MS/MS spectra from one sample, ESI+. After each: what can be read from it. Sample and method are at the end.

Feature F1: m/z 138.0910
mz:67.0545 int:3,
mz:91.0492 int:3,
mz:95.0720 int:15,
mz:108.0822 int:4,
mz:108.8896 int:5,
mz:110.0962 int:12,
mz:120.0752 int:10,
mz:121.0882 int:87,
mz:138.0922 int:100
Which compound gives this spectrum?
Likely formula C8H11NO ([M+H]+, ion C8H12NO+). RT 19.9 min.
Peak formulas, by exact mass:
- m/z 110.0962 C7H12N+
- m/z 121.0882 C8H11N+•
- m/z 138.0922 precursor
Ranked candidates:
- 2,4,6-Trimethylpyridine 1-oxide, Cc1cc(C)[n+]([O-])c(C)c1 as [M+H]+: 0.13
- 1-hydroxy-2,4,5-trimethylpyridin-1-ium, Cc1cc(C)[n+](O)cc1C as [M]+: 0.13
- 1-hydroxy-2,3,6-trimethylpyridin-1-ium, Cc1ccc(C)[n+](O)c1C as [M]+: 0.09
- 1-hydroxy-2,3,4-trimethylpyridin-1-ium, Cc1cc[n+](O)c(C)c1C as [M]+: 0.07
- 2,3,5-trimethyl-1-oxidopyridin-1-ium, Cc1cc(C)c(C)[n+]([O-])c1 as [M+H]+: 0.04
- other: 0.54

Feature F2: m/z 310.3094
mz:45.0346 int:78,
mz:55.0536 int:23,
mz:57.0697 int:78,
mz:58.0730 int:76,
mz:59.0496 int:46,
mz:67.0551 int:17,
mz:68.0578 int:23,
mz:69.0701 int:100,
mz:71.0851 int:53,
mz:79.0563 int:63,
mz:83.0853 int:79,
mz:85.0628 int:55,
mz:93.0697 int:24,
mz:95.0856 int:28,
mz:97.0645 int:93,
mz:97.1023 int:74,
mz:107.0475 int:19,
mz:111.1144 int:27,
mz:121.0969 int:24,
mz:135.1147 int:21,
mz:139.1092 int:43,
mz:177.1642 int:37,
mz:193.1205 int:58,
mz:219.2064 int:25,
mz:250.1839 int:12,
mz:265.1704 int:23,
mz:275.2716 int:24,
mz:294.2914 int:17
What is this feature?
The ion is C20H40NO+. RT 19.9 min.

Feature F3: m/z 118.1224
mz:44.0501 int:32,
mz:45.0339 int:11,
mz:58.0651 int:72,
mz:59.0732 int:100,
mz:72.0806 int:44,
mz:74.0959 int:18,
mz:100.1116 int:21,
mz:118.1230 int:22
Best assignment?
[M+H]+ of C6H15NO, probably N,N-Diethylethanolamine, CCN(CC)CCO. Class: Organonitrogen compounds. RT 20.0 min.
Peak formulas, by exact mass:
- m/z 44.0501 C2H6N+
- m/z 45.0339 C2H5O+
- m/z 58.0651 C3H8N+
- m/z 72.0806 C4H10N+
- m/z 74.0959 C4H12N+
- m/z 100.1116 C6H14N+
- m/z 118.1230 precursor
Ranked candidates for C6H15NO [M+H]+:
- N,N-Diethylethanolamine, CCN(CC)CCO: 0.80
- other: 0.20

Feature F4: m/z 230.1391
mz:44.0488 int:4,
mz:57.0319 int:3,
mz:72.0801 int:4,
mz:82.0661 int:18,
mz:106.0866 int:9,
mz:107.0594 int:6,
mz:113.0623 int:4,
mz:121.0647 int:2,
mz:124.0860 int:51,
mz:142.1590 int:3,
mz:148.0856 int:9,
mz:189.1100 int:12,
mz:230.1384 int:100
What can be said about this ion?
The ion is C12H16N5+. Class: Diazines. A better scan would help confirm this. RT 20.1 min.
Peak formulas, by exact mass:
- m/z 44.0488 C2H6N+
- m/z 72.0801 C4H10N+
- m/z 107.0594 C6H7N2+
- m/z 124.0860 C6H10N3+
- m/z 230.1384 precursor

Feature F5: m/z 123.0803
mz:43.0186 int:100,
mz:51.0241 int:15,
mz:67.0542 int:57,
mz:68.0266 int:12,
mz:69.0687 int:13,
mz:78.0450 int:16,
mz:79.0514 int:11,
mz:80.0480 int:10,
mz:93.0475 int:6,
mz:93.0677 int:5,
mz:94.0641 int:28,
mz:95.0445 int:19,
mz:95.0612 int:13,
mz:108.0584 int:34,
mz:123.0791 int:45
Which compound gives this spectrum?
Ion formula probably C8H11O+. A better scan would help confirm this. RT 20.1 min.

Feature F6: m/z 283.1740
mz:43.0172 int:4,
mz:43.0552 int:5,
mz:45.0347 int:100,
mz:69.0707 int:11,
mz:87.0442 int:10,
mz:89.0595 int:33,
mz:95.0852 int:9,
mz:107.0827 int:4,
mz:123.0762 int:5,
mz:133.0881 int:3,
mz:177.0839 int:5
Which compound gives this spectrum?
Ion formula probably C12H27O7+. The call may need more than this one scan. RT 20.2 min.

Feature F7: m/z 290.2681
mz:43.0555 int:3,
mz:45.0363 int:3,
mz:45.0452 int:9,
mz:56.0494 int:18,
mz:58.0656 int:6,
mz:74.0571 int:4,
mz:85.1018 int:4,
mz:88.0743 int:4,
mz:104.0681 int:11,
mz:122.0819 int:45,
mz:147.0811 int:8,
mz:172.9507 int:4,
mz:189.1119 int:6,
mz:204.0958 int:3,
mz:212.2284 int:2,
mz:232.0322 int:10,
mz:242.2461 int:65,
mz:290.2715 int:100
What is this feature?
Tentative formulas, best first: C16H36NO3+, score 0.64. If C16H36NO3+: peaks explained: 242.2461 C15H32NO+, 122.0819 C4H12NO3+, 85.1018 C6H13+, 58.0656 C3H8N+, 56.0494 C3H6N+. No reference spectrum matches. RT 20.3 min.

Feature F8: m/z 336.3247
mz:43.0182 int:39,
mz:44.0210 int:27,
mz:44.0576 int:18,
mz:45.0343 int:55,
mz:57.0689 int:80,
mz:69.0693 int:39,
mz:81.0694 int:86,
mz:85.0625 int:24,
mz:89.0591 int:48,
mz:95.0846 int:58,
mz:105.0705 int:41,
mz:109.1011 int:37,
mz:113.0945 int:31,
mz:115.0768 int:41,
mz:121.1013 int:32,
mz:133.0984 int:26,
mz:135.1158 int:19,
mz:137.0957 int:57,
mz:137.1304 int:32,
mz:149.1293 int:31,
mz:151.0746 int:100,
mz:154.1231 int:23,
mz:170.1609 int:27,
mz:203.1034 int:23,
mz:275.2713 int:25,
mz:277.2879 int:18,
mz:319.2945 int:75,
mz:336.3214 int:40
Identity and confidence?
Ion formula probably C22H42NO+. A better scan would help confirm this. RT 20.4 min.
Peak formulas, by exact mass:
- m/z 43.0182 C2H3O+
- m/z 45.0343 C2H5O+
- m/z 57.0689 C4H9+
- m/z 69.0693 C5H9+
- m/z 81.0694 C6H9+
- m/z 95.0846 C7H11+
- m/z 105.0705 C8H9+
- m/z 109.1011 C8H13+
- m/z 121.1013 C9H13+
- m/z 135.1158 C10H15+
- m/z 137.0957 C9H13O+
- m/z 154.1231 C9H16NO+
- m/z 275.2713 C20H35+
- m/z 277.2879 C20H37+

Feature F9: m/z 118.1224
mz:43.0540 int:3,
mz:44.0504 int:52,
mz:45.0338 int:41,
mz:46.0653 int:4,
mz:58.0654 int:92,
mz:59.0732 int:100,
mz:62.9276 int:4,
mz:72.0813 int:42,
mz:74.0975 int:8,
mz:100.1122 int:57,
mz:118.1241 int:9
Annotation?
[M+H]+ of C6H15NO, probably N,N-Diethylethanolamine, CCN(CC)CCO. Class: Organonitrogen compounds. RT 20.5 min.
Peak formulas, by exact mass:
- m/z 44.0504 C2H6N+
- m/z 45.0338 C2H5O+
- m/z 58.0654 C3H8N+
- m/z 72.0813 C4H10N+
- m/z 100.1122 C6H14N+
Ranked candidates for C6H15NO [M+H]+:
- N,N-Diethylethanolamine, CCN(CC)CCO: 0.80
- other: 0.20

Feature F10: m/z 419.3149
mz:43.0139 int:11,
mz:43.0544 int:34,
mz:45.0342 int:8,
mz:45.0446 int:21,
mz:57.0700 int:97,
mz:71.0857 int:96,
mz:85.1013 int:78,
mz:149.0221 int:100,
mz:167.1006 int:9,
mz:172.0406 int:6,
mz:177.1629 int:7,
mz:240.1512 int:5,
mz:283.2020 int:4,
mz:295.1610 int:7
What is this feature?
Likely formula C26H42O4 ([M+H]+, ion C26H43O4+). Class: Benzene and substituted derivatives. RT 20.6 min.
Peak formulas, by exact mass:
- m/z 43.0544 C3H7+
- m/z 45.0342 C2H5O+
- m/z 57.0700 C4H9+
- m/z 71.0857 C5H11+
- m/z 85.1013 C6H13+
- m/z 149.0221 C8H5O3+
- m/z 177.1629 C13H21+
Ranked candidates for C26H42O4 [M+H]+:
- Diisononyl phthalate, CC(C)CCCCCCOC(=O)c1ccccc1C(=O)OCCCCCCC(C)C: 0.30
- Bis(3,5,5-trimethylhexyl) phthalate, CC(CCOC(=O)c1ccccc1C(=O)OCCC(C)CC(C)(C)C)CC(C)(C)C: 0.05
- bis(2,4-dimethylheptyl) benzene-1,2-dicarboxylate, CCCC(C)CC(C)COC(=O)c1ccccc1C(=O)OCC(C)CC(C)CCC: 0.03
- other: 0.62

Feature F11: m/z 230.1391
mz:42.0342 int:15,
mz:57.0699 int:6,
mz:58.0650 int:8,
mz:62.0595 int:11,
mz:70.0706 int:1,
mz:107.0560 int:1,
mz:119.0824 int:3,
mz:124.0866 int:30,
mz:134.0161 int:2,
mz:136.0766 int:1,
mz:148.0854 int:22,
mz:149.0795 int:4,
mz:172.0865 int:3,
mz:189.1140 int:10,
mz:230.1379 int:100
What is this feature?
Low-mass fragments fit 62.0595 C2H8NO+, 58.0650 C3H8N+, 57.0699 C4H9+, 42.0342 C2H4N+. No formula scored well. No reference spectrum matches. RT 20.6 min.

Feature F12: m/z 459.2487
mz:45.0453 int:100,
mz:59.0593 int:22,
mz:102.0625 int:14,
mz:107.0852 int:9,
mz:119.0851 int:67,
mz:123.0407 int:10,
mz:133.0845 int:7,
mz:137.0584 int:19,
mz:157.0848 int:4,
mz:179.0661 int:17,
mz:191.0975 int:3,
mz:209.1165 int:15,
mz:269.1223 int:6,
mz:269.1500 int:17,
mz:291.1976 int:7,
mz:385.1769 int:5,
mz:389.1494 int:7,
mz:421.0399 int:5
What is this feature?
Low-mass fragments fit 119.0851 C9H11+, 107.0852 C8H11+, 59.0593 C2H7N2+. No formula scored well. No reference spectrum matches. RT 20.7 min.

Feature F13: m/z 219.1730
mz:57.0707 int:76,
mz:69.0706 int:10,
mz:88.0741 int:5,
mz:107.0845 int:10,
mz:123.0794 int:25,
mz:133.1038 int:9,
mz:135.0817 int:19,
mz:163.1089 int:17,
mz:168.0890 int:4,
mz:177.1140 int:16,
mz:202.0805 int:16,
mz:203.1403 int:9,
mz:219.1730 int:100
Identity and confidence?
Ion formula probably C15H23O+. The call may need more than this one scan. RT 20.7 min.
Peak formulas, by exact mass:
- m/z 57.0707 C4H9+
- m/z 69.0706 C5H9+
- m/z 107.0845 C8H11+
- m/z 123.0794 C8H11O+
- m/z 219.1730 precursor

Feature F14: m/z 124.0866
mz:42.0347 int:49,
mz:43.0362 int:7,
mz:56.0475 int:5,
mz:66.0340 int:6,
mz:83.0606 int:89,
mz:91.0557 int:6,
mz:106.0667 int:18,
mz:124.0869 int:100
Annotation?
Ion formula probably C6H10N3+. Possibly formed in the source. RT 20.8 min.
Peak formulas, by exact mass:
- m/z 42.0347 C2H4N+
- m/z 66.0340 C4H4N+
- m/z 83.0606 C4H7N2+
- m/z 124.0869 precursor

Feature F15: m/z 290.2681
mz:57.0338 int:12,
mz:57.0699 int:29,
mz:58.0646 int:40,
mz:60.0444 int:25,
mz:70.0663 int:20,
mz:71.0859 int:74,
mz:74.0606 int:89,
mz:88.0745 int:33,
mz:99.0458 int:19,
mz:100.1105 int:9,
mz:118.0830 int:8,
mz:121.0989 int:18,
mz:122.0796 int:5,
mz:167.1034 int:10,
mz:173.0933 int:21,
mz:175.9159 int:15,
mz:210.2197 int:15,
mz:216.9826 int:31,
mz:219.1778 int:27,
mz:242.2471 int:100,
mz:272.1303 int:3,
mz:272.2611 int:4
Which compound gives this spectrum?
Tentative formulas, best first: C16H36NO3+, score 0.85. If C16H36NO3+: peaks explained: 242.2471 C15H32NO+, 74.0606 C3H8NO+, 71.0859 C5H11+, 60.0444 C2H6NO+, 58.0646 C3H8N+, 57.0699 C4H9+, 57.0338 C3H5O+. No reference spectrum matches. RT 20.9 min.

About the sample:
Source: Homo sapiens
Instrument: 6545 Q-TOF LC/MS
Study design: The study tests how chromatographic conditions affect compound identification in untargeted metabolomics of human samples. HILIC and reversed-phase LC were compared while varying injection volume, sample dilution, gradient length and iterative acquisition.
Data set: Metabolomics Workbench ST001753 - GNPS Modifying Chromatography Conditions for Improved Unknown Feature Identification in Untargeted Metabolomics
